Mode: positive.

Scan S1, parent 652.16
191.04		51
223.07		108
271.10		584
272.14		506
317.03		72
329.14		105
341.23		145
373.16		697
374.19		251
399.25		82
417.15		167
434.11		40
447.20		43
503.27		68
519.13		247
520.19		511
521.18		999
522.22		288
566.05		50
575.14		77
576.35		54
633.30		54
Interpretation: Ion formula C29H31O17+; adduct and structure open. What was isolated is the M+1 isotope of that ion. The spectrum may be mixed. RT 70.6 min. Energy setting: 35.

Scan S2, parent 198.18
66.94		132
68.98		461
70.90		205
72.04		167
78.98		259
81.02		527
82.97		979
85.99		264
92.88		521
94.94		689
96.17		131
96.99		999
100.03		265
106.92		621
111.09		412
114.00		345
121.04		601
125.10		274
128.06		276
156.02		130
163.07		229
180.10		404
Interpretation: Tentative composition C12H24NO+. The call may need more than this one scan. RT 70.9 min. Energy setting: 35.

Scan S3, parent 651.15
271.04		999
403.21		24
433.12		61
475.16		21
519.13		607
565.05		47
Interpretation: Ion formula C29H31O17+; adduct and structure open. A better scan would help confirm this. RT 71.1 min. Energy setting: 35.

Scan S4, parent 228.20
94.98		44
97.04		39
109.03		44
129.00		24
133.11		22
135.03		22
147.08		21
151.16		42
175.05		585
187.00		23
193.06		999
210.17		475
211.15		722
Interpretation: Ion formula C13H26NO2+; adduct and structure open. A better scan would help confirm this. RT 71.1 min. Energy setting: 35.

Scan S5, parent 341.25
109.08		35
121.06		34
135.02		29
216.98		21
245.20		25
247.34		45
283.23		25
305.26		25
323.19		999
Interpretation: Tentative composition C23H33O2+. The call may need more than this one scan. RT 71.3 min. Energy setting: 35.

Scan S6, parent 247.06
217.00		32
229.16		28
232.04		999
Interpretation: Ion formula C13H11O5+; adduct and structure open. A better scan would help confirm this. RT 71.3 min. Energy setting: 35.

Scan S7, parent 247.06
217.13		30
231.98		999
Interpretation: Ion formula C13H11O5+; adduct and structure open. A better scan would help confirm this. RT 71.4 min. Energy setting: 35.

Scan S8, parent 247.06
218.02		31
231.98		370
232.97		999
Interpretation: Ion formula C13H11O5+; adduct and structure open. A better scan would help confirm this. RT 71.5 min. Energy setting: 35.

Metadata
Listed for the study as a whole: Petroselinum crispum, blank sample
Acquired on: LTQ-FT (Thermo Fisher Scientific)
Sample: organism: Petroselinum crispum; tissue: shoot; treatment: greenhouse grown, 15N labeled; cultivar: Paramount
Study: LC-MS analysis of parsley
